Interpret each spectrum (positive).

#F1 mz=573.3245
STRONG (>50%): m/z 373.200
MEDIUM (15-50%): m/z 171.112; 181.087 [C10H13O3+]; 181.099; 199.110 [C12H13N3+•]; 355.203; 373.224 [C19H33O7+]; 480.272 [C24H38N3O7+ (CH7N3O2 lost)]
WEAK (<15%): m/z 173.128 [C8H17N2O2+]; 405.146
Result: Best ion formula, uncertain: C25H45N6O9+. This scan alone may not settle the call. Confidence 0.66. RT = 525 s

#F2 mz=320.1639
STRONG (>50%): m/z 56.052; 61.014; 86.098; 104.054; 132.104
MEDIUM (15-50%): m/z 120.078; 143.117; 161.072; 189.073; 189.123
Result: C13H26N3O4S+; most likely C13H25N3O4S as [M+H]+. No structure assigned. RT = 526 s

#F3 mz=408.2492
STRONG (>50%): m/z 86.098 [C5H12N+]; 199.180 [C11H23N2O+]
MEDIUM (15-50%): m/z 227.175 [C12H23N2O2+]; 295.166 [C15H23N2O4+]
WEAK (<15%): m/z 69.072; 136.076 [C8H10NO+]; 165.054 [C9H9O3+]; 182.081 [C9H12NO3+]; 408.244
Result: Tentatively Ile-Ile-Tyr, CCC(C)C(N)C(=O)NC(C(=O)NC(Cc1ccc(O)cc1)C(=O)O)C(C)CC or a related isomer (C21H33N3O5, [M+H]+). Likely class: Polypeptides. Confidence 0.53. RT = 527 s.
Possible structures for C21H33N3O5 [M+H]+ (probability): Ile-Ile-Tyr, CCC(C)C(N)C(=O)NC(C(=O)NC(Cc1ccc(O)cc1)C(=O)O)C(C)CC: 0.11 | Ile-Leu-Tyr, CCC(C)C(N)C(=O)NC(CC(C)C)C(=O)NC(Cc1ccc(O)cc1)C(=O)O: 0.08 | Leu-Leu-Tyr, CC(C)CC(N)C(=O)NC(CC(C)C)C(=O)NC(Cc1ccc(O)cc1)C(=O)O: 0.06 | Leu-Ile-Tyr, CCC(C)C(NC(=O)C(N)CC(C)C)C(=O)NC(Cc1ccc(O)cc1)C(=O)O: 0.06 | not listed: 0.69

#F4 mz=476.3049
STRONG (>50%): m/z 147.102 [C7H15O3+]
MEDIUM (15-50%): m/z 55.059; 73.066 [C4H9O+]; 149.077; 223.112 [C16H15O+]; 367.217; 367.243; 459.288
WEAK (<15%): m/z 203.119; 459.255
Result: C20H46NO11+; most likely C20H42O11 as [M+NH4]+. No structure assigned. Likely class: Glycerolipids. This scan alone may not settle the call. Confidence 0.90. RT = 524 s

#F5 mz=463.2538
STRONG (>50%): m/z 215.139 [C10H19N2O3+]
MEDIUM (15-50%): m/z 70.068
WEAK (<15%): m/z 120.082 [C8H10N+]; 143.047; 176.105; 223.106; 301.150 [C12H21N4O5+]; 342.029; 427.183; 463.260 [C23H35N4O6+ (precursor)]
Result: Best ion formula, uncertain: C23H35N4O6+. Confidence 0.53. RT = 526 s.
Possible structures for C23H34N4O6 [M+H]+ (probability): CC(C)C(NC(=O)C1CCCN1C(=O)C(NC(=O)C(N)Cc1ccccc1)C(C)O)C(=O)O (in silico): 0.10 | not listed: 0.90

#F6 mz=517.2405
STRONG (>50%): m/z 302.149 [C16H20N3O3+]
WEAK (<15%): m/z 70.067; 70.076; 129.067; 205.102 [C16H13+]; 216.107; 260.961
Result: Best ion formula, uncertain: C24H33N6O7+. Confidence 0.54. RT = 531 s

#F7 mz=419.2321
STRONG (>50%): m/z 149.024 [C8H5O3+]
MEDIUM (15-50%): m/z 130.063; 159.085; 191.021; 203.129; 327.115; 419.228 [C21H31N4O5+ (precursor)]
WEAK (<15%): m/z 85.105; 93.037; 320.161 [C16H22N3O4+ (C5H9NO lost)]
Result: C21H31N4O5+; most likely C21H30N4O5 as [M+H]+. No structure assigned. This scan alone may not settle the call. Confidence 0.86. RT = 522 s.
Possible structures for C21H30N4O5 [M+H]+ (probability): CC(C)C(N)C(=O)NC(Cc1ccccc1)C(=O)NCC(=O)N1CCCC1C(=O)O (in silico): 0.16 | not listed: 0.84

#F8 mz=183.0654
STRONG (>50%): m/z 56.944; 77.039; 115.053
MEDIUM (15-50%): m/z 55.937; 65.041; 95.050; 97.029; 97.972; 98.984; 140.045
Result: C9H11O4+; most likely C9H10O4 as [M+H]+. No structure assigned. RT = 532 s

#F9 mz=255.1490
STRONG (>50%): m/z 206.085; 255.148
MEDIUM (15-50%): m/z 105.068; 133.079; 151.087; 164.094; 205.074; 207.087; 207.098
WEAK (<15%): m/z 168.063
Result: C16H19N2O+; most likely C16H18N2O as [M+H]+. No structure assigned. RT = 524 s

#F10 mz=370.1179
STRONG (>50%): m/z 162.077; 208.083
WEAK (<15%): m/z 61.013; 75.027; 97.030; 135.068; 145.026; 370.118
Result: No formula scored well. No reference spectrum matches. RT = 529 s

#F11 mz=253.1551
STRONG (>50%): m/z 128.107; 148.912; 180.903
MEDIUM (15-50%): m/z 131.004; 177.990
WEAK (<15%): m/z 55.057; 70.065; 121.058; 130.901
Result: Best ion formula, uncertain: C13H21N2O3+. This scan alone may not settle the call. Some main peaks are unassigned, so the spectrum may be mixed. RT = 529 s

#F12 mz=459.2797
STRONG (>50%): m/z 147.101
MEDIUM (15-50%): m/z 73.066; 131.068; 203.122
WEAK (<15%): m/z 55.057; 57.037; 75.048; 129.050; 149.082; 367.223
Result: Best ion formula, uncertain: C20H43O11+. Another ion of the same compound would help confirm this. RT = 525 s

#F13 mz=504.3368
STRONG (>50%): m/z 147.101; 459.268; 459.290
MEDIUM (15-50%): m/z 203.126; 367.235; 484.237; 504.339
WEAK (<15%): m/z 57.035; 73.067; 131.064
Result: Best ion formula, uncertain: C22H50NO11+. This scan alone may not settle the call. RT = 526 s

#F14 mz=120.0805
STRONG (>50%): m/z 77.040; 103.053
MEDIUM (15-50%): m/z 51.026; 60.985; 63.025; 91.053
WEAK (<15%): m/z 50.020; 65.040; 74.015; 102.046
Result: Best ion formula, uncertain: C8H10N+. The call may need more than this one scan. RT = 524 s

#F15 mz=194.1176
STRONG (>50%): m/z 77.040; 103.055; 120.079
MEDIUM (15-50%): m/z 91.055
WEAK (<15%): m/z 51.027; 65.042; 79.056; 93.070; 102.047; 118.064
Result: Best ion formula, uncertain: C11H16NO2+. The call may need more than this one scan. Some main peaks are unassigned, so the spectrum may be mixed. RT = 523 s

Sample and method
Source given for the study: vinegar
MS platform: Agilent 5977B,  TripleTOF5600
This injection: material: commercial vinegar
Study: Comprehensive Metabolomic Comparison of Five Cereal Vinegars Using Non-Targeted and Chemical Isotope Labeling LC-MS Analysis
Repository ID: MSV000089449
